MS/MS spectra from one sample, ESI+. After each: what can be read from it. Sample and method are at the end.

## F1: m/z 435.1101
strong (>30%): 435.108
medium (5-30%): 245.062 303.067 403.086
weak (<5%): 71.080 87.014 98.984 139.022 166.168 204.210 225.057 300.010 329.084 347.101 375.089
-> Tentative composition C15H24NaO13+. Estimated probability 0.86. RT 0.9 min.
Peak formulas, by exact mass: 245.062 C8H14NaO7+; 303.067 C10H16NaO9+; 375.089 C13H20NaO11+ (C2H4O2 lost); 435.108 precursor

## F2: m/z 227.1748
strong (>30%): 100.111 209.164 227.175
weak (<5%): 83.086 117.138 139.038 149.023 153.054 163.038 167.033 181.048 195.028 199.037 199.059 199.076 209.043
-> Ion C12H23N2O2+, likely [M+H]+ of C12H22N2O2; structure open. This scan alone may not settle the call. Estimated probability 0.76. RT 1.3 min.
Peak formulas, by exact mass: 100.111 C6H14N+; 209.164 C12H21N2O+ (H2O lost); 227.175 precursor

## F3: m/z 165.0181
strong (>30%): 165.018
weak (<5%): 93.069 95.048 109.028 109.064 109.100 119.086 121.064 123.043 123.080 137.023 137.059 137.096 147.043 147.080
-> Neutral losses: CO to 137.023. No formula scored well. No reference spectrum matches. RT 0.9 min.

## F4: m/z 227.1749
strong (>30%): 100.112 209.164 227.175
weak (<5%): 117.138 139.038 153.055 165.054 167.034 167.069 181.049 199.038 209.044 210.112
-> Tentatively 1,8-diazacyclotetradecane-2,7-dione, O=C1CCCCC(=O)NCCCCCCN1 (C12H22N2O2, [M+H]+). Estimated probability 0.63. RT 1.0 min.
Peak formulas, by exact mass: 100.112 C6H14N+; 209.164 C12H21N2O+ (H2O lost); 227.175 precursor
Candidates for C12H22N2O2 [M+H]+, with the chance of each: 63% 1,8-diazacyclotetradecane-2,7-dione, O=C1CCCCC(=O)NCCCCCCN1; 37% other

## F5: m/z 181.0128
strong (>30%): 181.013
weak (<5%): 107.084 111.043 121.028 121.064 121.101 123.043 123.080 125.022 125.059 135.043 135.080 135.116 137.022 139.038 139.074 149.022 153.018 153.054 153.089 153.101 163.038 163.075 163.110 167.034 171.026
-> Tentative composition C8H5O5+. RT 1.1 min.

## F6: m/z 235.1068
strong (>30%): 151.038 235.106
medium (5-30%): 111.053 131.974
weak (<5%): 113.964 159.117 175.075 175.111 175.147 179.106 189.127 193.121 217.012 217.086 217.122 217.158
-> Ion C12H15N2O3+, likely [M+H]+ of C12H14N2O3; structure open. This scan alone may not settle the call. Estimated probability 0.80. RT 0.8 min.
Peak formulas, by exact mass: 151.038 C8H7O3+ (C4H8N2 lost); 235.106 precursor

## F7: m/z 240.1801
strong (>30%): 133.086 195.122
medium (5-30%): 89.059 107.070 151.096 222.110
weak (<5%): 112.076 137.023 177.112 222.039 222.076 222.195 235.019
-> [M+NH4]+ of C10H22O5, probably 3,6,9,12-Tetraoxatetradecan-1-ol, CCOCCOCCOCCOCCO. Class: Organooxygen compounds. Estimated probability 0.72. RT 1.6 min.
Peak formulas, by exact mass: 89.059 C4H9O2+; 107.070 C4H11O3+; 151.096 C6H15O4+ (C4H11NO lost); 177.112 C8H17O4+ (C2H9NO lost); 195.122 C8H19O5+ (C2H7N lost)
Candidates for C10H22O5 [M+NH4]+, with the chance of each: 72% 3,6,9,12-Tetraoxatetradecan-1-ol, CCOCCOCCOCCOCCO; 28% other

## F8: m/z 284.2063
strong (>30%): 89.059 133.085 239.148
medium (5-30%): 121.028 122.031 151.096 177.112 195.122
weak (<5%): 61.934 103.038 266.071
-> Ion C12H30NO6+, likely [M+NH4]+ of C12H26O6; structure open. Class: Organooxygen compounds. Estimated probability 0.90. RT 1.8 min.
Peak formulas, by exact mass: 89.059 C4H9O2+; 103.038 C4H7O3+; 133.085 C6H13O3+; 151.096 C6H15O4+; 195.122 C8H19O5+ (C4H11NO lost); 239.148 C10H23O6+ (C2H7N lost)
Candidates for C12H26O6 [M+NH4]+, with the chance of each: 51% 3,6,9,12,15-Pentaoxaheptadecan-1-ol, CCOCCOCCOCCOCCOCCO; 49% other

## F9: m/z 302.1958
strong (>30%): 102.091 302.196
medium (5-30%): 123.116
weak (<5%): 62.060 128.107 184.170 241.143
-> Tentatively CC1(C)CC(OC(=O)CCC(=O)O)CC(C)(C)N1CCO (C15H27NO5, [M+H]+). Estimated probability 0.65. RT 1.8 min.
Peak formulas, by exact mass: 102.091 C5H12NO+; 123.116 C9H15+; 302.196 precursor
Candidates for C15H27NO5 [M+H]+, with the chance of each: 65% CC1(C)CC(OC(=O)CCC(=O)O)CC(C)(C)N1CCO; 5% CC1(C)CC(O)CC(C)(C)N1CCOC(=O)CCC(=O)O; 4% CCON1C(C)(C)CC(OC(=O)CCC(=O)O)CC1(C)C; 3% CC(O)N1C(C)(C)CC(OC(=O)CCC(=O)O)CC1(C)C; 23% other

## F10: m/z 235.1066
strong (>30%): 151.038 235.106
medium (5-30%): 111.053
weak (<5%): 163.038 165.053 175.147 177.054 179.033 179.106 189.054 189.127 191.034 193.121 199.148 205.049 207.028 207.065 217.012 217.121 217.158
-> Ion C12H15N2O3+, likely [M+H]+ of C12H14N2O3; structure open. This scan alone may not settle the call. Estimated probability 0.79. RT 1.1 min.
Peak formulas, by exact mass: 151.038 C8H7O3+ (C4H8N2 lost); 163.038 C9H7O3+ (C3H8N2 lost); 235.106 precursor

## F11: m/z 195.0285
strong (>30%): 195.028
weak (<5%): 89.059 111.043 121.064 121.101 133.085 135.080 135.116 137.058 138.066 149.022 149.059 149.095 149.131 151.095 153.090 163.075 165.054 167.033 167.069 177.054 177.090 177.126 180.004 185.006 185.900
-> Neutral losses: CO to 167.033. No formula scored well. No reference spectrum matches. RT 0.7 min.

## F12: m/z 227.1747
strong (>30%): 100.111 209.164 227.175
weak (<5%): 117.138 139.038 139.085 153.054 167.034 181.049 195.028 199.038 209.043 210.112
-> Ion C12H23N2O2+, likely [M+H]+ of C12H22N2O2; structure open. This scan alone may not settle the call. Estimated probability 0.78. RT 1.2 min.
Peak formulas, by exact mass: 100.111 C6H14N+; 209.164 C12H21N2O+ (H2O lost); 227.175 precursor

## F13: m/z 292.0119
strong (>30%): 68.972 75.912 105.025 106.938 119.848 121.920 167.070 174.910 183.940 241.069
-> Reads as inorganic or metal-containing ion. Estimated probability 0.65. RT 1.3 min.

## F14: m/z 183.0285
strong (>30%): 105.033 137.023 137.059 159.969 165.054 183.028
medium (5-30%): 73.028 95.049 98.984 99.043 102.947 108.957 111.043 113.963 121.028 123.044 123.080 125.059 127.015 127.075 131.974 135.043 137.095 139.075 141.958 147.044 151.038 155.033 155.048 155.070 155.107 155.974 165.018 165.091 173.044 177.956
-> Ion C8H7O5+, likely [M+H]+ of C8H6O5; structure open. RT 1.7 min.

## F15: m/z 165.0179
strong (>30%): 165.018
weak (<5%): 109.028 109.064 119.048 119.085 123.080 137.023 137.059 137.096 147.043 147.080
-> Neutral losses: CO to 137.023. No formula scored well. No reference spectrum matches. RT 1.0 min.

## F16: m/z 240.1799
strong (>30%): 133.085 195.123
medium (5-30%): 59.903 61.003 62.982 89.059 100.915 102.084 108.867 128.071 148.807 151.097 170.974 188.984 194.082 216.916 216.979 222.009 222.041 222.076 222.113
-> Tentative composition C10H26NO5+. RT 1.3 min.

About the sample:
Source given for the study: environmental samples
Mass spectrometer: LTQ Orbitrap Elite
Material: sea spray aerosol on filter
Data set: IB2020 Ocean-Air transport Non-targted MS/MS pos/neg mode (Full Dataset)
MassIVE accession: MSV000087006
